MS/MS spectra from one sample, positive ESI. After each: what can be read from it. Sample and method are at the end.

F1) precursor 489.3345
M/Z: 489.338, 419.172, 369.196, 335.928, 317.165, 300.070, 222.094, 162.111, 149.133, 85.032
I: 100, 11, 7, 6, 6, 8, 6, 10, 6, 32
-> By mass alone: 149.133 C11H17+. Eluted at 5.6 min.

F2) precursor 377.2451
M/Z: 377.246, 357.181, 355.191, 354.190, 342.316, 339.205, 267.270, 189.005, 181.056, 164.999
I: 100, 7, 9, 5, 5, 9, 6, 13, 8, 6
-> No confident match or formula. Eluted at 7.6 min.

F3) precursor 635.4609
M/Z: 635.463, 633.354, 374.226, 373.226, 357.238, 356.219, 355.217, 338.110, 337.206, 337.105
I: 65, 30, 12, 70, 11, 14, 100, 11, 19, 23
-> No confident match or formula. Eluted at 6.5 min.

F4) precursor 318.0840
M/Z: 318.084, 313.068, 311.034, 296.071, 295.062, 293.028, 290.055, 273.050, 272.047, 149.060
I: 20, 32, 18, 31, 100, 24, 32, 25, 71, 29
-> No annotation. Eluted at 0.9 min.

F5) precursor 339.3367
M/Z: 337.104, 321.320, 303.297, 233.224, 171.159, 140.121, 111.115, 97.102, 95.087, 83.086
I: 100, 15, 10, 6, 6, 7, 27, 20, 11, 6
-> By mass alone: 97.102 C7H13+, 83.086 C6H11+. Eluted at 8.3 min.

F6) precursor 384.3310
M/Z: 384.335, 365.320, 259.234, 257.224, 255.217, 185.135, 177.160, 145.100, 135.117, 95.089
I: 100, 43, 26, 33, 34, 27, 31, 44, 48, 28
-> By mass alone: 135.117 C10H15+. Eluted at 5.3 min.

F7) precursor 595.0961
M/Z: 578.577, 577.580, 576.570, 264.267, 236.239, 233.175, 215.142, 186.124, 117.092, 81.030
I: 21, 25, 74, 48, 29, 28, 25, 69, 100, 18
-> By mass alone: 117.092 C6H13O2+. Eluted at 9.0 min.

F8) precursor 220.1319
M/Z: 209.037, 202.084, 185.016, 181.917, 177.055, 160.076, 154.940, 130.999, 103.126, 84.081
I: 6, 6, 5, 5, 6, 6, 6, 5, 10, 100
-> Ion C13H18NO2+, likely [M+H]+ of C13H17NO2; structure open. A better scan would help confirm this. Eluted at 1.8 min.
Peak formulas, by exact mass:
  84.081 C5H10N+
  160.076 C10H10NO+ loss of C3H8O

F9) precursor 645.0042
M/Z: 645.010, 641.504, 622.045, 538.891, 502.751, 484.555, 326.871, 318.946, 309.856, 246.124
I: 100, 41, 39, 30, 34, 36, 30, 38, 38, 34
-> Likely inorganic or metal-containing ion. Eluted at 0.7 min.

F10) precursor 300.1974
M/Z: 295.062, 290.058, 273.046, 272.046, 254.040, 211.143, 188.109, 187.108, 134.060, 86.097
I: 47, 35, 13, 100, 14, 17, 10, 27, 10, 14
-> By mass alone: 86.097 C5H12N+. Eluted at 1.0 min.

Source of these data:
Organism or sample type: Homo sapiens
Acquired on: impact
Preparation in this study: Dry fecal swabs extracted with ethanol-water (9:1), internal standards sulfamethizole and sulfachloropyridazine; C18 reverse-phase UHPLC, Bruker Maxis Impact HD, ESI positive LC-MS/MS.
Run details: clinical group: healthy; material: feces; time: day 0; method: C18 reverse phase, ESI positive, Maxis Impact HD; extract: ethanol-water (9:1)
Title: Malawi Legume Study
Tags: Stool, metabolomics
